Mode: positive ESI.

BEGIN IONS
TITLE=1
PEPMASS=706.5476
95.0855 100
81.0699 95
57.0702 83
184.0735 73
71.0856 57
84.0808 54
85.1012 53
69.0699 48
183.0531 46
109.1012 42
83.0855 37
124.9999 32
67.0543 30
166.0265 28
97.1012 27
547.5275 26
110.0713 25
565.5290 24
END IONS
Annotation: Losses from the precursor: C2H8NO4P to 565.5290. By mass alone: 110.0713 C5H8N3+, 109.1012 C8H13+, 97.1012 C7H13+, 95.0855 C7H11+, 85.1012 C6H13+, 84.0808 C5H10N+, 83.0855 C6H11+, 81.0699 C6H9+, 71.0856 C5H11+, 69.0699 C5H9+, 67.0543 C5H7+, 57.0702 C4H9+. Often a marker: 110.0713 (histidine immonium), 84.0808 (lysine or pipecolate immonium); isomers are possible. Candidate ion formulas, none certain: C37H77N3O7P+ (96% of fragment height). RT 17.4 min.

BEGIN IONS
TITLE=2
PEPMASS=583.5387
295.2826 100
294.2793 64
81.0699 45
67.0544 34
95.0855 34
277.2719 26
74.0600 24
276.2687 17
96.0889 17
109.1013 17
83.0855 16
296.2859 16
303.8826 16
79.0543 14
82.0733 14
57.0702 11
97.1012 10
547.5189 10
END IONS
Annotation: By mass alone: 109.1013 C8H13+, 97.1012 C7H13+, 95.0855 C7H11+, 83.0855 C6H11+, 81.0699 C6H9+, 79.0543 C6H7+, 74.0600 C3H8NO+, 67.0544 C5H7+, 57.0702 C4H9+. RT 19.8 min.

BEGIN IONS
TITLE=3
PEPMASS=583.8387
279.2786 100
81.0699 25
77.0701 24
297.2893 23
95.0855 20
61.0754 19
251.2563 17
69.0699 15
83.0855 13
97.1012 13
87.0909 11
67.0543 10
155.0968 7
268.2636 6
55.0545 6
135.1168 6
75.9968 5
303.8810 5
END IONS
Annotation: By mass alone: 135.1168 C10H15+, 97.1012 C7H13+, 95.0855 C7H11+, 83.0855 C6H11+, 81.0699 C6H9+, 69.0699 C5H9+, 67.0543 C5H7+, 55.0545 C4H7+. RT 20.1 min.

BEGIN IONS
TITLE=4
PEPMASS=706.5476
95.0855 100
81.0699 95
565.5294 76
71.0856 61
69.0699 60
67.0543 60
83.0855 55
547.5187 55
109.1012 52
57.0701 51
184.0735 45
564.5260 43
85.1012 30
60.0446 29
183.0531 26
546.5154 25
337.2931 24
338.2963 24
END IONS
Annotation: Losses from the precursor: C2H8NO4P to 565.5294. By mass alone: 109.1012 C8H13+, 95.0855 C7H11+, 85.1012 C6H13+, 83.0855 C6H11+, 81.0699 C6H9+, 71.0856 C5H11+, 69.0699 C5H9+, 67.0543 C5H7+, 60.0446 C2H6NO+, 57.0701 C4H9+. Candidate ion formulas, none certain: C37H77N3O7P+ (93% of fragment height). RT 18.1 min.

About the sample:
Source: Bacteroides thetaiotaomicron
Run details: method: positive mode, targeted PRM; genotype: wild type; strain: VPI-5482
Title: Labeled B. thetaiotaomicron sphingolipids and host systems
Tags: Metabolomics, Microbiome
